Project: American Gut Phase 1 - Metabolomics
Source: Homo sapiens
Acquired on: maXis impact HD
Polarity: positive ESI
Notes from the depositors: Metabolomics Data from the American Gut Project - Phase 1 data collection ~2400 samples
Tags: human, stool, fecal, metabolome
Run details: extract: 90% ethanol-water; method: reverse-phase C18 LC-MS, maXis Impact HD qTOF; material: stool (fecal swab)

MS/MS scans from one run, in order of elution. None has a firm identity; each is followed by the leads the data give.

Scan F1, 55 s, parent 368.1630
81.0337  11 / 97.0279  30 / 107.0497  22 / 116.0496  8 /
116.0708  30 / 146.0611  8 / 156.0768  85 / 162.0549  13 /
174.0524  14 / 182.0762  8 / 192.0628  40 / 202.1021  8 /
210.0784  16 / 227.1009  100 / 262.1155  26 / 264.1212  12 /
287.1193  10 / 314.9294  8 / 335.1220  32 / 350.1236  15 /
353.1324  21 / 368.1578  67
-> By mass alone: 116.0708 C5H10NO2+, 116.0496 C8H6N+, 107.0497 C7H7O+. No formula scored well. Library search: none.

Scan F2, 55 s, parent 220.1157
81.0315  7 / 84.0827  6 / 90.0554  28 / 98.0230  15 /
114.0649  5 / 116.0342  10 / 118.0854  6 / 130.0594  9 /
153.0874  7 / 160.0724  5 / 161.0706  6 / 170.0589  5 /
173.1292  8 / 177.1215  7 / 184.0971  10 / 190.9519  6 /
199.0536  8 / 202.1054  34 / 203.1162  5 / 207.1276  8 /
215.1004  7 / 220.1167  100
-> The ion is C9H18NO5+. A better scan would help confirm this.

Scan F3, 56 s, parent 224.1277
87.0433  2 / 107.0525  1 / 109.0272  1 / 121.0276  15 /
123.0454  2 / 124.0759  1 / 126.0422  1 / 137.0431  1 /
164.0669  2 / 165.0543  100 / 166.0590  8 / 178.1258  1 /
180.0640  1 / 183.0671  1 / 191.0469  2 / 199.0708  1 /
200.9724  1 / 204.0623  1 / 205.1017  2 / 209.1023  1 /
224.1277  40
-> C12H18NO3+; most likely C12H18NO3 as [M]+. No structure assigned. Class: Benzene and substituted derivatives. Estimated probability 0.77.
Fragment ions: 224.1277 = precursor; 165.0543 = C9H9O3+ (loss of C3H9N); 121.0276 = C7H5O2+ (loss of C5H13NO)
Candidates for C12H18NO3 [M]+, with the chance of each: 0.31 4-Hydroxybenzoylcholine, C[N+](C)(C)CCOC(=O)c1ccc(O)cc1; 0.69 none of these

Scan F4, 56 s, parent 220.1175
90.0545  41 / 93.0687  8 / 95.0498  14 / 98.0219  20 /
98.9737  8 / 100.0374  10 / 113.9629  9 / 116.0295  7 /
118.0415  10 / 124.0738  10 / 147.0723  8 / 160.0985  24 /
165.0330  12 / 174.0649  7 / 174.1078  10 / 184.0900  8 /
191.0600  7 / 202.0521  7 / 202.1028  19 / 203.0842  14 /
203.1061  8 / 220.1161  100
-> [M+H]+ of C9H17NO5; best candidate, uncertain: pantothenic acid, CC(C)(CO)C(O)C(=O)NCCC(=O)O.

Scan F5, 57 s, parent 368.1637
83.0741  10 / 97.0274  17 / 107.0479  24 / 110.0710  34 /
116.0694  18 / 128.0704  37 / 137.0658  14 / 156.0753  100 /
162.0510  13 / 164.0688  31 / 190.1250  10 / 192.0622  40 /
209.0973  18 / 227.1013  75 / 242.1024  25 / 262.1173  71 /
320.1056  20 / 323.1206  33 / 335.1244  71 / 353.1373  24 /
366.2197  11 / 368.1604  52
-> By mass alone: 116.0694 C5H10NO2+. No formula scored well. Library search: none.

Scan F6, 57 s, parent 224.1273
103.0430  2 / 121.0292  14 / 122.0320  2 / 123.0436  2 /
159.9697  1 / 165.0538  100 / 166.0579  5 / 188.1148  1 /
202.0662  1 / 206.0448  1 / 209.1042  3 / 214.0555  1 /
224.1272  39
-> C12H18NO3+; most likely C12H18NO3 as [M]+. No structure assigned. Class: Benzene and substituted derivatives. Estimated probability 0.78.
Fragment ions: 224.1272 = precursor; 165.0538 = C9H9O3+ (loss of C3H9N); 121.0292 = C7H5O2+ (loss of C5H13NO)
Candidates for C12H18NO3 [M]+, with the chance of each: 0.32 4-Hydroxybenzoylcholine, C[N+](C)(C)CCOC(=O)c1ccc(O)cc1; 0.68 none of these

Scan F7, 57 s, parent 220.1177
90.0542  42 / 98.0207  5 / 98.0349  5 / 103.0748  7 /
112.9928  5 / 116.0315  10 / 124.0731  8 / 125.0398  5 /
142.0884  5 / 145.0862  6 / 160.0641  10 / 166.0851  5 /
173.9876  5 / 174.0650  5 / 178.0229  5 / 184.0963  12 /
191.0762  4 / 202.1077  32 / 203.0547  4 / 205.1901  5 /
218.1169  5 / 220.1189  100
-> [M+H]+ of C9H17NO5; best candidate, uncertain: pantothenic acid, CC(C)(CO)C(O)C(=O)NCCC(=O)O. Estimated probability 0.58.
Fragment ions: 220.1189 = precursor; 202.1077 = C9H16NO4+ (loss of H2O); 184.0963 = C9H14NO3+ (loss of 2 H2O); 166.0851 = C9H12NO2+ (loss of 3 H2O); 145.0862 = C7H13O3+ (loss of C2H5NO2); 103.0748 = C5H11O2+ (loss of C4H7NO3); 90.0542 = C3H8NO2+ (loss of C6H10O3)
Candidates for C9H17NO5 [M+H]+, with the chance of each: 0.58 pantothenic acid, CC(C)(CO)C(O)C(=O)NCCC(=O)O; 0.42 none of these

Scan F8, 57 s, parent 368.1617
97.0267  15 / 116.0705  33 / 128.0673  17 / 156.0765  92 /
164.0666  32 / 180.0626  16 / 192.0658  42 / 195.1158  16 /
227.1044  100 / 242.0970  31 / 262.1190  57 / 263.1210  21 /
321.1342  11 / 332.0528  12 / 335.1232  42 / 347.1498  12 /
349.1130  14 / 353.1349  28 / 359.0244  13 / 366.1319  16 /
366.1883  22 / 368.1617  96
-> By mass alone: 116.0705 C5H10NO2+. No formula scored well. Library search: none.

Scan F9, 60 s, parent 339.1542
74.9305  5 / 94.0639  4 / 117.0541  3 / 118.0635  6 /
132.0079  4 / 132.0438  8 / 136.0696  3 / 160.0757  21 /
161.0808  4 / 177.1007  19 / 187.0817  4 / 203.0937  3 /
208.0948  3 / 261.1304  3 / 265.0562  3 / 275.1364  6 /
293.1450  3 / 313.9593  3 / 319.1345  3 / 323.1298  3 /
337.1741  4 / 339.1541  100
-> Losses from the precursor: CH2O2 + H2O to 275.1364, C6H10O5 to 177.1007. Tentative formulas, best first: C16H23N2O6+ (70% of fragment height). If right, neutral C16H22N2O6, [M+H]+. Under C16H23N2O6+: peaks explained: 275.1364 C15H19N2O3+, 261.1304 C12H21O6+, 208.0948 C11H14NO3+, 177.1007 C10H13N2O+, 160.0757 C10H10NO+, 132.0438 C8H6NO+, 118.0635 C8H8N+, 117.0541 C5H9O3+, 94.0639 C6H8N+. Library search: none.

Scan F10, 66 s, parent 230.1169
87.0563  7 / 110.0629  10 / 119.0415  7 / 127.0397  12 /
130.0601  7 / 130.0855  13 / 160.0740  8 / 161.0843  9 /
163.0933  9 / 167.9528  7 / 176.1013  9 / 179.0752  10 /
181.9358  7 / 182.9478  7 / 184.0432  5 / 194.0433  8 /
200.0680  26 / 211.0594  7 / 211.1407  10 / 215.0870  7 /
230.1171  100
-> C14H16NO2+; most likely C14H15NO2 as [M+H]+. No structure assigned.

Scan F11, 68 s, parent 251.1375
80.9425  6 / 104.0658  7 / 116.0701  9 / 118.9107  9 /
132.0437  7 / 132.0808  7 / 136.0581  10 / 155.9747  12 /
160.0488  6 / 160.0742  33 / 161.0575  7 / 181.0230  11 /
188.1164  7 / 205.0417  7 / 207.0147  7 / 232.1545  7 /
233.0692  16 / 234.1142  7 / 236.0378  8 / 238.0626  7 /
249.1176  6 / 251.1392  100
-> Tentative composition C13H19N2O3+.

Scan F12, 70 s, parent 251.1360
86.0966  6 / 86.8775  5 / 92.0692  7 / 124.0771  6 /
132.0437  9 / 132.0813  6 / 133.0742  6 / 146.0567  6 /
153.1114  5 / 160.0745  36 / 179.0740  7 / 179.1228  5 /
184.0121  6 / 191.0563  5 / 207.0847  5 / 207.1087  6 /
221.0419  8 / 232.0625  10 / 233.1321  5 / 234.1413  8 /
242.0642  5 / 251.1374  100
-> By mass alone: 92.0692 C3H10NO2+, 86.0966 C5H12N+. Often a marker: 86.0966 (leucine or isoleucine immonium); isomers are possible. No formula scored well. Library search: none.

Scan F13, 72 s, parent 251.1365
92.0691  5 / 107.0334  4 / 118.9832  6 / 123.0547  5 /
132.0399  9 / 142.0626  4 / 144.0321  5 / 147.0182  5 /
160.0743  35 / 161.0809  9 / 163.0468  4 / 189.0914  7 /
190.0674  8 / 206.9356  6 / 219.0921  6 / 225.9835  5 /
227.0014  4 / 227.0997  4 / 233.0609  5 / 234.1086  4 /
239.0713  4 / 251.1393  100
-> Tentative composition C13H19N2O3+. A better scan would help confirm this.

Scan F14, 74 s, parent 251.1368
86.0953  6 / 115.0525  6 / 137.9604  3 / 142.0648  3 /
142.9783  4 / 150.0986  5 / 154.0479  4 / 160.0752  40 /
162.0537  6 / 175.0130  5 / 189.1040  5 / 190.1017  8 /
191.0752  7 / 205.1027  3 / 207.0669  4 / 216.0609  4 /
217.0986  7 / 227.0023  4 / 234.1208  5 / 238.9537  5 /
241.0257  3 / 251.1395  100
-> Tentative composition C13H19N2O3+. A better scan would help confirm this.

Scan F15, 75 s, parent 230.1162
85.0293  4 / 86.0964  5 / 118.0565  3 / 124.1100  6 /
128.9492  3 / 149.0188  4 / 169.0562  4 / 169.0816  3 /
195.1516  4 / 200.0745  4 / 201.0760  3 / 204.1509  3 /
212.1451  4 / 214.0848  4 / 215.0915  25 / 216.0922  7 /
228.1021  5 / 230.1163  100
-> The ion is C14H16NO2+. A better scan would help confirm this.
